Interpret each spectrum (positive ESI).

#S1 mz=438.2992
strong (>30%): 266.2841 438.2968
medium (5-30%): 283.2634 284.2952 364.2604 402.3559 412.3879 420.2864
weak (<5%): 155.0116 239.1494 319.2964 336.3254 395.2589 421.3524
Fragments: 283.2634 C18H35O2+, 266.2841 C18H36N+. Probably LPE O-16:1, C21H44NO6P, as [M+H]+. Confidence 0.85. RT = 120 s

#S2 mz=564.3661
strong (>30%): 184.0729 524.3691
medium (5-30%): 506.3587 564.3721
Main product ions: 506.3587 C26H53NO6P+, 184.0729 C5H15NO4P+. A weak lead: PC 20:1, C28H54NO8P, [M+H]+. Confidence 0.61. RT = 135 s

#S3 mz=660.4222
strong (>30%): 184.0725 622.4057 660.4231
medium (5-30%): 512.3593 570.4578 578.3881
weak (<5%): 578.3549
Probably PS 28:1, C34H64NO10P, as [M+H-H2O]+. Confidence 0.73. RT = 118 s

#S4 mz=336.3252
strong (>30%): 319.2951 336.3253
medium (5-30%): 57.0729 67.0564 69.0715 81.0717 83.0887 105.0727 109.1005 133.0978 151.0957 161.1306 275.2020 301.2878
Precursor loses H2O + NH3 to 301.2878. Ion formula probably C22H42NO+. RT = 119 s

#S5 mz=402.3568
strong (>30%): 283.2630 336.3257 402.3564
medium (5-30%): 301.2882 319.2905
Fragments: 336.3257 C22H42NO+, 283.2630 C18H35O2+. Ion formula probably C23H48NO4+. Confidence 0.56. RT = 119 s

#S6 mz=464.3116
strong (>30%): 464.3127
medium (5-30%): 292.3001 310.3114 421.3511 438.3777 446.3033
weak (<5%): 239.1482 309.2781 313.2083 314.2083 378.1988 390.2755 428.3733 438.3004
Precursor loses H2O to 446.3033. Main product ions: 446.3033 C23H45NO5P+, 438.3004 C21H45NO6P+, 390.2755 C20H41NO4P+, 314.2083 C13H33NO5P+, 310.3114 C20H40NO+, 292.3001 C20H38N+. A weak lead: LPE O-18:2, C23H46NO6P, [M+H]+. Confidence 0.59. RT = 133 s

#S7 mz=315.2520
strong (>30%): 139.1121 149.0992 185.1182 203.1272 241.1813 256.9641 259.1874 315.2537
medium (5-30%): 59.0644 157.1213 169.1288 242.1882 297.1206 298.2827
[M+H]+ of C18H34O4; best candidate, uncertain: Dibutyl sebacate, CCCCOC(=O)CCCCCCCCC(=O)OCCCC. RT = 142 s

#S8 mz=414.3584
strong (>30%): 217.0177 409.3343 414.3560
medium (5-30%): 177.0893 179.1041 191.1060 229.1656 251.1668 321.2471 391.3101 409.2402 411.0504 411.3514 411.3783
Ion formula probably C24H48NO4+. A better scan would help confirm this. RT = 117 s

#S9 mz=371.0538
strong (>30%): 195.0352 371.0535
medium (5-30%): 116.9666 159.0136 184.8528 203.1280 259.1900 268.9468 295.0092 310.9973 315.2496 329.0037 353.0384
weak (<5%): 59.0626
Reads as metal adduct ion. Confidence 0.78. RT = 142 s

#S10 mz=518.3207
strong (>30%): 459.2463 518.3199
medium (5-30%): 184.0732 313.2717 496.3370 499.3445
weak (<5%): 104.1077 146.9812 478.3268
Probably LPC 16:0, C24H50NO7P, as [M+Na]+. Confidence 0.75. RT = 100 s

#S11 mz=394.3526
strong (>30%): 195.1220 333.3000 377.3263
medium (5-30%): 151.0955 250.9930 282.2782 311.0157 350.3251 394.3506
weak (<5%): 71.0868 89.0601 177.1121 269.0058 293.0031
Precursor loses NH3 to 377.3263. Likely formula C21H44O5 ([M+NH4]+, ion C21H48NO5+). A better scan would help confirm this. Confidence 0.71. RT = 112 s.
Ranked candidates for C21H44O5 [M+NH4]+: 2-[2-[2-(2-tridecoxyethoxy)ethoxy]ethoxy]ethanol, CCCCCCCCCCCCCOCCOCCOCCOCCO: 0.25; 2-[2-[2-[2-(11-methyldodecoxy)ethoxy]ethoxy]ethoxy]ethanol, CC(C)CCCCCCCCCCOCCOCCOCCOCCO: 0.06; none of these: 0.69

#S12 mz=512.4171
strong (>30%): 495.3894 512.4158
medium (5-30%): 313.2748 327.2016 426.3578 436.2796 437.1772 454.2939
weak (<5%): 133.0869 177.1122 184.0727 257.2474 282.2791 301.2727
Composition C26H58NO8+; not identified further. RT = 105 s

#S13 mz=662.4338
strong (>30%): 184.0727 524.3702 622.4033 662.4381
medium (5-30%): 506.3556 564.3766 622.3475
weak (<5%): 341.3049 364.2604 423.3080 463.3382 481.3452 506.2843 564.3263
A weak lead: PS 28:0, C34H66NO10P, [M+H-H2O]+. A better scan would help confirm this. Confidence 0.68. RT = 135 s

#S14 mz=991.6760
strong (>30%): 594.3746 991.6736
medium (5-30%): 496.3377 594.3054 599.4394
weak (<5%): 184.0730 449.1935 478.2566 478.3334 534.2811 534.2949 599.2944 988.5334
A weak lead: LPC 16:0, C24H50NO7P, [2M+H]+. This ion alone may not settle the call. Confidence 0.57. RT = 101 s

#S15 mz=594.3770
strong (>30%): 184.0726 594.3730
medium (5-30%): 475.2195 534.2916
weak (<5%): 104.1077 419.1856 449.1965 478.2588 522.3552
Peaks explained: 522.3552 C26H53NO7P+, 478.2588 C22H41NO8P+, 184.0726 C5H15NO4P+, 104.1077 C5H14NO+. A weak lead: PC 21:1;O, C29H56NO9P, [M+H]+. Confidence 0.52. RT = 100 s

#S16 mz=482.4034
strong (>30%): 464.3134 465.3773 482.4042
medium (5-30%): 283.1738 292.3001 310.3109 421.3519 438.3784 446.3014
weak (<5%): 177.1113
Precursor loses NH3 to 465.3773. Ion formula probably C25H56NO7+. Much of the strong signal is not assigned to this ion. RT = 133 s

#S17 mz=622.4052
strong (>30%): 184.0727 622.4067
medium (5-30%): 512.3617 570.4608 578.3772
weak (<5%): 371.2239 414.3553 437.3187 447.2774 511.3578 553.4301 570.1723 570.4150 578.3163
Peaks explained: 511.3578 C29H52O5P+, 184.0727 C5H15NO4P+. A weak lead: PC 23:1;O, C31H60NO9P, [M+H]+. Confidence 0.59. RT = 118 s

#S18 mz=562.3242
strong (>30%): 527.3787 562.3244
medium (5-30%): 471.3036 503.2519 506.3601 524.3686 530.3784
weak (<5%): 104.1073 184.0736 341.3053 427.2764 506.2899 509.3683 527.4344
Precursor loses C3H9N to 503.2519. By mass alone: 104.1073 C5H14NO+. RT = 145 s

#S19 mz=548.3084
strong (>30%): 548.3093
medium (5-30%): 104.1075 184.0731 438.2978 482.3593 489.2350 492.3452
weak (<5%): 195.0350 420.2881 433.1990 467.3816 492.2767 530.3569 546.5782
Precursor loses C3H9N to 489.2350. By mass alone: 104.1075 C5H14NO+. Often a marker: 104.1075 (choline); isomers are possible. RT = 120 s

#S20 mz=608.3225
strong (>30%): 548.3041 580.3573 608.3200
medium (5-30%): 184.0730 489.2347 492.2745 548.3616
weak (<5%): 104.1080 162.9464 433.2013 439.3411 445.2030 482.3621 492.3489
Precursor loses C2H4O2 to 548.3041. By mass alone: 104.1080 C5H14NO+. RT = 120 s

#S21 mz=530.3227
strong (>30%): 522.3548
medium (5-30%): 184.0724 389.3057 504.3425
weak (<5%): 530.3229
Ion formula probably C27H49NO7P+. A better scan would help confirm this. Much of the strong signal is not assigned to this ion. RT = 110 s

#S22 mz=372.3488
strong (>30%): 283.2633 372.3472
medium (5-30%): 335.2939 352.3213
Tentative formulas, best first: C22H46NO3+ 0.18. RT = 125 s

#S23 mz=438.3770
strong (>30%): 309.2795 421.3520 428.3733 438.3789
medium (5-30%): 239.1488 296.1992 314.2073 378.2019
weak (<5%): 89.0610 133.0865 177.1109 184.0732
Precursor loses NH3 to 421.3520. Likely formula C23H48O6 ([M+NH4]+, ion C23H52NO6+). Likely class: Organooxygen compounds. A better scan would help confirm this. Confidence 0.91. RT = 132 s.
Ranked candidates for C23H48O6 [M+NH4]+: 2-[2-[2-[2-(2-tridecoxyethoxy)ethoxy]ethoxy]ethoxy]ethanol, CCCCCCCCCCCCCOCCOCCOCCOCCOCCO: 0.30; none of these: 0.70

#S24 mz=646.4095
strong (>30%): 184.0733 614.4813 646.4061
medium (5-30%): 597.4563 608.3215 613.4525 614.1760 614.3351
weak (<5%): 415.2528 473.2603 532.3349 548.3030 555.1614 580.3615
Ion formula probably C33H61NO9P+. A better scan would help confirm this. RT = 121 s

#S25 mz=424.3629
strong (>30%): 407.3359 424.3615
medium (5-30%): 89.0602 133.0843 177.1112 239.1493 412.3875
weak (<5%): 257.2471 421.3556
Precursor loses NH3 to 407.3359. [M+NH4]+ of C22H46O6; probably Laureth-5, CCCCCCCCCCCCOCCOCCOCCOCCOCCO or a near isomer. Likely class: Organooxygen compounds. Confidence 0.72. RT = 110 s.
Ranked candidates for C22H46O6 [M+NH4]+: Laureth-5, CCCCCCCCCCCCOCCOCCOCCOCCOCCO: 0.72; CCCCCCCCCCC(C)OCCOCCOCCOCCOCCO: 0.04; none of these: 0.24

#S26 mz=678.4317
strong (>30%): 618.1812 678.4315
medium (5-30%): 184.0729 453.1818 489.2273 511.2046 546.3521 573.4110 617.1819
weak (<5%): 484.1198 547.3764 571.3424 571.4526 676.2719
Ion formula probably C34H65NO10P+. RT = 138 s

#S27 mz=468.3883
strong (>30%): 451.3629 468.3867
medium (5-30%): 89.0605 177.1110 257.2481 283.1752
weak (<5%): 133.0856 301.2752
Precursor loses NH3 to 451.3629. Fragments: 451.3629 C24H51O7+, 283.1752 C12H27O7+, 257.2481 C16H33O2+. [M+NH4]+ of C24H50O7; a weak lead is Hexaethylene glycol monododecyl ether, CCCCCCCCCCCCOCCOCCOCCOCCOCCOCCO or something close to it. Likely class: Organooxygen compounds. Confidence 0.52. RT = 107 s.
Ranked candidates for C24H50O7 [M+NH4]+: Hexaethylene glycol monododecyl ether, CCCCCCCCCCCCOCCOCCOCCOCCOCCOCCO: 0.52; none of these: 0.48

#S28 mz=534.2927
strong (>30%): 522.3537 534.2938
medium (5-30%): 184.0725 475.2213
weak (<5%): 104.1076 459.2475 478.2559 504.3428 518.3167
Precursor loses C3H9N to 475.2213. Peaks explained: 475.2213 C21H41KO7P+, 104.1076 C5H14NO+. Ion formula probably C24H50KNO7P+. RT = 100 s

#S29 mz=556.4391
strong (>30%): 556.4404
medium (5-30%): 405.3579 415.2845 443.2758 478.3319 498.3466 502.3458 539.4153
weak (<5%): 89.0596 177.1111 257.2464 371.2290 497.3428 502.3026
Precursor loses NH3 to 539.4153. Fragment formulas: 539.4153 C28H59O9+, 405.3579 C23H49O5+, 371.2290 C16H35O9+, 257.2464 C16H33O2+, 177.1111 C8H17O4+, 89.0596 C4H9O2+. [M+NH4]+ of C28H58O9; a weak lead is Octaethylene glycol monododecyl ether, CCCCCCCCCCCCOCCOCCOCCOCCOCCOCCOCCOCCO or something close to it. RT = 103 s

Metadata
Sample origin: Rattus norvegicus
Study design: Rats received bilateral rotator cuff tears of the supraspinatus muscle. Muscle lipidomes were profiled at 0, 10, 30 and 60 days after surgery to follow changes over time.
Preparation in this study: Lipid extraction from supraspinatus muscle.
Sample: time: 60 days after surgery; material: supraspinatus muscle; setting: left shoulder; health: rotator cuff tear
Study: Metabolomics Workbench ST000666 - GNPS - Rat Rotator Cuff Lipidomics
